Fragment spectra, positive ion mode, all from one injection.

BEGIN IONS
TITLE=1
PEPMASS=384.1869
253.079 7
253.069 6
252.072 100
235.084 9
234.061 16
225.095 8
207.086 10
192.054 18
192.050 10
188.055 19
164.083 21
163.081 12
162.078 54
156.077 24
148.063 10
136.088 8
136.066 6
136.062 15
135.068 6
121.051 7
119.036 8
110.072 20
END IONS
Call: No confident match or formula. The spectrum may be mixed. tR 1.6 min. Energy setting: 15.

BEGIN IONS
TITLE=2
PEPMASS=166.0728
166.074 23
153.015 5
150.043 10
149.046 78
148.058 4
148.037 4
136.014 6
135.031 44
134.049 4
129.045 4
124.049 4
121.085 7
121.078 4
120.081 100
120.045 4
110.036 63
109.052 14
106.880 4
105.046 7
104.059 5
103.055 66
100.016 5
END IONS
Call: Likely formula C6H7N5O ([M+H]+, ion C6H8N5O+). (p = 0.98). tR 1.7 min. Energy setting: 15.
Possible structures for C6H7N5O [M+H]+ (probability): 1-Methylguanine, Cn1c(N)nc2nc[nH]c2c1=O 19%; 2-(methylamino)-1,7-dihydropurin-6-one, CNc1nc2nc[nH]c2c(=O)[nH]1 6%; Cn1c(=O)[nH]c2[nH]cnc2c1=N 5%; other 70%
Annotated peaks: m/z 166.074 C6H8N5O+ (precursor); m/z 149.046 C6H5N4O+ (NH3 lost); m/z 135.031 C5H3N4O+ (CH5N lost); m/z 110.036 C4H4N3O+ (C2H4N2 lost)

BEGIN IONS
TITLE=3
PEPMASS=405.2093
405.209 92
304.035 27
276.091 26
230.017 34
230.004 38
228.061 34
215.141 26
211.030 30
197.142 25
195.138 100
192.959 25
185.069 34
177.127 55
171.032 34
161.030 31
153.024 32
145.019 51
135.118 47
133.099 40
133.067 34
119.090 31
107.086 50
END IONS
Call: By mass alone: 135.118 C10H15+, 107.086 C8H11+. tR 2.6 min. Energy setting: 15.

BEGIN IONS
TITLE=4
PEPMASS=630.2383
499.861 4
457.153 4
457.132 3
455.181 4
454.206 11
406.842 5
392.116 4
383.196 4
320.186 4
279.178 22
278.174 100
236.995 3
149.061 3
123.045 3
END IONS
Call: Best ion formula, uncertain: C28H40NO15+. (p = 0.54). tR 3.4 min. Energy setting: 15.
Annotated peaks: m/z 454.206 C22H32NO9+ (C6H8O6 lost); m/z 320.186 C18H26NO4+; m/z 278.174 C16H24NO3+

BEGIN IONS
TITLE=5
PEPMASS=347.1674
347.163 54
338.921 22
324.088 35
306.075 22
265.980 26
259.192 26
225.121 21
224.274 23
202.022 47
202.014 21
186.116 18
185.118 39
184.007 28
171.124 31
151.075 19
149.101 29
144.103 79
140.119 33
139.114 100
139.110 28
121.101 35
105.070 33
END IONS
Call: Best ion formula, uncertain: C16H27O8+. Another ion of the same compound would help confirm this. The spectrum may be mixed. tR 3.5 min. Energy setting: 15.

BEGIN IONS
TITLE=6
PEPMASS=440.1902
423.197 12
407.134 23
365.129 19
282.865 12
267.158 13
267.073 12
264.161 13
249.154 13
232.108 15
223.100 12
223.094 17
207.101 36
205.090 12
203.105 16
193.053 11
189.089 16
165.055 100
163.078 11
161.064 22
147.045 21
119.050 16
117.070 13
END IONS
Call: Neutral losses: C6H8O6 to 264.161. By mass alone: 117.070 C9H9+. tR 3.9 min. Energy setting: 15.

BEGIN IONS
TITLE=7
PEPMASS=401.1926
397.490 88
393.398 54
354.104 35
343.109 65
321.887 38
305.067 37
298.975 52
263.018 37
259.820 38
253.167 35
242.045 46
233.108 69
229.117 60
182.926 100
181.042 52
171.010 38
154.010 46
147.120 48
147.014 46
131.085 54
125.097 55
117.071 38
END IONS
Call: Best ion formula, uncertain: C21H30NaO6+. Another ion of the same compound would help confirm this. Much of the strong signal is not assigned to this ion. tR 4.0 min. Energy setting: 15.

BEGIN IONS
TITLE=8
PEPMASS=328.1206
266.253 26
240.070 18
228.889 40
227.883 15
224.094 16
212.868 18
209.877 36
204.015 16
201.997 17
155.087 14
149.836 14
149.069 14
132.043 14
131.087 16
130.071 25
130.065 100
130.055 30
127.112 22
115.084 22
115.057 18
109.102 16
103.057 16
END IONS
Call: By mass alone: 130.065 C9H8N+, 109.102 C8H13+. Possible markers: 130.065 (indole methylene). tR 4.3 min. Energy setting: 15.

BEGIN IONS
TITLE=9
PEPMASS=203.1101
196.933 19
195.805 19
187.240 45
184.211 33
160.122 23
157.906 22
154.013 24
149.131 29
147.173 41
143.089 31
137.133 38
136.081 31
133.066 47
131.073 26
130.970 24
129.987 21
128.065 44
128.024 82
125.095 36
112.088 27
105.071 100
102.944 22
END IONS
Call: Neutral losses: C2H4O2 to 143.089. By mass alone: 137.133 C10H17+. tR 4.5 min. Energy setting: 15.

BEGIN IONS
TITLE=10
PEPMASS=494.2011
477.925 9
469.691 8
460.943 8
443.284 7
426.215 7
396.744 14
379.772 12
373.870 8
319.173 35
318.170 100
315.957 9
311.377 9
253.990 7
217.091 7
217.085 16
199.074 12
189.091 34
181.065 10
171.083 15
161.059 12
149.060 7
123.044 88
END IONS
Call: Neutral losses: C6H8O6 to 318.170. tR 4.8 min. Energy setting: 15.

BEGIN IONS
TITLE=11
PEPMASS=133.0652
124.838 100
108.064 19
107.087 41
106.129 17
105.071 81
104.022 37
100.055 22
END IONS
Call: Ion formula C9H9O+; adduct and structure open. May be an in-source fragment. Much of the strong signal is not assigned to this ion. tR 5.5 min. Energy setting: 15.

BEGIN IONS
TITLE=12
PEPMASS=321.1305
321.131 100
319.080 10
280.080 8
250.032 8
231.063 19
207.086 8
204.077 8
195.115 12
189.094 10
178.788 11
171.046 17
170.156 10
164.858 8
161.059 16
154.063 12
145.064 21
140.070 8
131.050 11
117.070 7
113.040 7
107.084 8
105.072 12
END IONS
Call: Best ion formula, uncertain: C15H22NaO6+. Another ion of the same compound would help confirm this. tR 6.0 min. Energy setting: 15.

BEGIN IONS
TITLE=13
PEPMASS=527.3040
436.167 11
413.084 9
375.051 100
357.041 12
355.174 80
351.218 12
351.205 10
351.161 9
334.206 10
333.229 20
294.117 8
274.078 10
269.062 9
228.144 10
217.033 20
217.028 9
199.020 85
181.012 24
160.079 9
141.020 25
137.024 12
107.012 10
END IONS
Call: Unassigned. tR 6.1 min. Energy setting: 15.

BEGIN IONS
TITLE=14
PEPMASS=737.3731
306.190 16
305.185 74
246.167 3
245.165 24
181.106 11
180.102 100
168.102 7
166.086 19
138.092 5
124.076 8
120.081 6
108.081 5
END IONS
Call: By mass alone: 120.081 C8H10N+, 108.081 C7H10N+. tR 6.4 min. Energy setting: 15.

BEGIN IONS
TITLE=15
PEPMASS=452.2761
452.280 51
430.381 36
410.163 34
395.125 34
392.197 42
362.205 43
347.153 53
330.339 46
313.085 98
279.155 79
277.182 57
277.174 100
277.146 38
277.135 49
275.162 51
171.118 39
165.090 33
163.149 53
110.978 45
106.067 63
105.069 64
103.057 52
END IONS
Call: Best ion formula, uncertain: C26H39NNaO4+. Another ion of the same compound would help confirm this. Much of the strong signal is not assigned to this ion. tR 6.7 min. Energy setting: 15.

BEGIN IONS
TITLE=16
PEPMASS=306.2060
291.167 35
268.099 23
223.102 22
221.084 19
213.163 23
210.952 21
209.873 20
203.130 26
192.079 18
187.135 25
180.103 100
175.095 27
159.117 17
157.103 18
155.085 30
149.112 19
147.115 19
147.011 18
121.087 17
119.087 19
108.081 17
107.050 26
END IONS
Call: Best ion formula, uncertain: C18H28NO3+. Much of the strong signal is not assigned to this ion. tR 6.7 min. Energy setting: 15.

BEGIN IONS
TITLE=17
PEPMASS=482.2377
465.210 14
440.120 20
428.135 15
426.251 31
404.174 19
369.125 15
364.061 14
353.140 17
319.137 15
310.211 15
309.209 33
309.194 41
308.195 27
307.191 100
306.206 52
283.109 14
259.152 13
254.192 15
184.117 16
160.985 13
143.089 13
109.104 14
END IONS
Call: Neutral losses: NH3 to 465.210, C6H8O6 to 306.206. tR 6.8 min. Energy setting: 15.

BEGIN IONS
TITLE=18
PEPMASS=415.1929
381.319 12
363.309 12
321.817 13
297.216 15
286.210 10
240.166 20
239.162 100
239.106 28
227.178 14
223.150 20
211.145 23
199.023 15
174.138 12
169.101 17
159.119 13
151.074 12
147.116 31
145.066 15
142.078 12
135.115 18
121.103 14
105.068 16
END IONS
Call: Neutral losses: C6H8O6 to 239.162. By mass alone: 121.103 C9H13+. tR 7.0 min. Energy setting: 15.

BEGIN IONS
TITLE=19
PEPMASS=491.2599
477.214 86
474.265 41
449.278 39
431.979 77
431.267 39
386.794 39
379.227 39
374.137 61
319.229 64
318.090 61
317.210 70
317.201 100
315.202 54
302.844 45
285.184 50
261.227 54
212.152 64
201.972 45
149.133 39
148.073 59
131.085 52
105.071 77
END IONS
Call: By mass alone: 149.133 C11H17+, 131.085 C10H11+, 105.071 C8H9+. tR 7.3 min. Energy setting: 15.

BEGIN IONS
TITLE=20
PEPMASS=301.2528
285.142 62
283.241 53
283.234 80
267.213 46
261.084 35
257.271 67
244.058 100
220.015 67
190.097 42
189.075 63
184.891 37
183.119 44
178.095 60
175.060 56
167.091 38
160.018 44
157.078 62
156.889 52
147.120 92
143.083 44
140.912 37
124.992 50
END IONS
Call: Best ion formula, uncertain: C21H33O+. This scan alone may not settle the call. Much of the strong signal is not assigned to this ion. The spectrum may be mixed. tR 7.4 min. Energy setting: 15.

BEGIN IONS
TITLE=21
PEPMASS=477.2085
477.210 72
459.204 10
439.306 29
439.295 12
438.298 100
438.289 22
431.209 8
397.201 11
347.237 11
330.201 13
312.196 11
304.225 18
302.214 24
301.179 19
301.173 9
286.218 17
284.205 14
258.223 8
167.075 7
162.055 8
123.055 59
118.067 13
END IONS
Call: Neutral losses: C6H8O6 to 301.179. tR 7.4 min. Energy setting: 15.

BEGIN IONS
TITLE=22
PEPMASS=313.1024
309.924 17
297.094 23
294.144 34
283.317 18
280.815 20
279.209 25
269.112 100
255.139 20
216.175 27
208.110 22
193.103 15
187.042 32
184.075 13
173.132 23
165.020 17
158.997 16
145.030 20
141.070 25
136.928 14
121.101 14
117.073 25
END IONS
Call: Neutral losses: CO2 to 269.112. By mass alone: 141.070 C11H9+. tR 7.6 min. Energy setting: 15.

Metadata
Acquired on: Waters SYNAPT G2-S
